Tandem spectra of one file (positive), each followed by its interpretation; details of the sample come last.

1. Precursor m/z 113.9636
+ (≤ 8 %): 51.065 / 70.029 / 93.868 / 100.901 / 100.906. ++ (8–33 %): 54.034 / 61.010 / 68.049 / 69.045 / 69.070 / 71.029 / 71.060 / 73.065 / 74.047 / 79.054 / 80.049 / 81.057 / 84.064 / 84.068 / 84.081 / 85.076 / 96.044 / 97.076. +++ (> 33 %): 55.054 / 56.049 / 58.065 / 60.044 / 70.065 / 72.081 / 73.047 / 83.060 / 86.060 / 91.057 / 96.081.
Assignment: No confident match or formula. The spectrum may be mixed. Eluted at 8.7 min. Energy setting: 35.

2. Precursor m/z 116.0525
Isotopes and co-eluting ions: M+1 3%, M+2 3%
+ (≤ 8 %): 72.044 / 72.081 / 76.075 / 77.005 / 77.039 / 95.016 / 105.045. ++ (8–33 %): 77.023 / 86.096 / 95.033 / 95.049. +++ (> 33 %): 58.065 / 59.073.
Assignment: Likely aluminium adduct ion: AlC3H9N2O+. A better scan would help confirm this. Eluted at 8.8 min. Energy setting: 35.

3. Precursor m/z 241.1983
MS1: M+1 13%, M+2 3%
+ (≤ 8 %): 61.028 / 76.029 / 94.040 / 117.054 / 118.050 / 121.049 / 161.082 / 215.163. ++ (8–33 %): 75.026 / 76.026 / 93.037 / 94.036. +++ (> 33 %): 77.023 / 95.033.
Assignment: Unassigned. Eluted at 8.7 min. Energy setting: 35.

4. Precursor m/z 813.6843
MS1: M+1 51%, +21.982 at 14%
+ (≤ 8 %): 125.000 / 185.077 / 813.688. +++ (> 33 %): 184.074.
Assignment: Likely formula C47H93N2O6P ([M+H]+, ion C47H94N2O6P+). Likely class: Sphingolipids. Eluted at 8.8 min. Energy setting: 35.
Peaks:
  813.688: C47H94N2O6P+ (precursor)
  184.074: C5H15NO4P+
  125.000: C2H6O4P+

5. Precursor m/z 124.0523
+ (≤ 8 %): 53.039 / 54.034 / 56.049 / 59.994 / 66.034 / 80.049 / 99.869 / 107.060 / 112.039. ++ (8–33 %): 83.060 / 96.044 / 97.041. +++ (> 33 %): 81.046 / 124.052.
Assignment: Precursor loses HCN to 97.041, HNCO to 81.046. Small ions: 96.044 C5H6NO+, 80.049 C5H6N+, 56.049 C3H6N+, 54.034 C3H4N+, 53.039 C4H5+. The spectrum may be mixed. Eluted at 8.8 min. Energy setting: 35.

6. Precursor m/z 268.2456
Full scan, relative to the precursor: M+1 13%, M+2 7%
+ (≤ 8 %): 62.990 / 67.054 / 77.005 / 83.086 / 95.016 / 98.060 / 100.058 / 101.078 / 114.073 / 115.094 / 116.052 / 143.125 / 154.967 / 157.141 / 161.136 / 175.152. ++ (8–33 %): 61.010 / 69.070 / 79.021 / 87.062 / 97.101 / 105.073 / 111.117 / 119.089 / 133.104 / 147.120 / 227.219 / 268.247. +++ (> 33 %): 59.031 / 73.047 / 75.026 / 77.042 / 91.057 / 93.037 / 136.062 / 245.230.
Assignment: Small ions: 67.054 C5H7+. Eluted at 8.7 min. Energy setting: 35.

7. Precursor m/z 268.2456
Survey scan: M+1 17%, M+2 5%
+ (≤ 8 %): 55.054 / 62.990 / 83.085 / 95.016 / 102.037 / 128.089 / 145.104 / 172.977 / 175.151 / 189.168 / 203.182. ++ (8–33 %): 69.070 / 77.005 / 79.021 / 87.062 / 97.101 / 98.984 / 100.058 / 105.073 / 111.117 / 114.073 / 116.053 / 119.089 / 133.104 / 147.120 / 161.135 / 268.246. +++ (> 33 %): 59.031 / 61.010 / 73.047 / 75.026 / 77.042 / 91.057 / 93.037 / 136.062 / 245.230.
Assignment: Small ions: 55.054 C4H7+. Eluted at 8.8 min. Energy setting: 35.

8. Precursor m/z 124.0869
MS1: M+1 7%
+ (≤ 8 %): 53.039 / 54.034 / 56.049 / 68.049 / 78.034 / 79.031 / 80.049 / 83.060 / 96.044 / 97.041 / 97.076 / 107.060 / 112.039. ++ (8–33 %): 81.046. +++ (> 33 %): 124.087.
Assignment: Likely formula C6H9N3 ([M+H]+, ion C6H10N3+). Eluted at 8.7 min. Energy setting: 35.

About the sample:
Organism: Homo sapiens
MS platform: Thermo Orbitrap Fusion Lumos Tribrid
This injection: clinical group: leukemia; material: pre-infusion CD19 CAR-T cells; method: reversed-phase positive mode; sample source: CAR-T cells; outcome: Short term responders
Title: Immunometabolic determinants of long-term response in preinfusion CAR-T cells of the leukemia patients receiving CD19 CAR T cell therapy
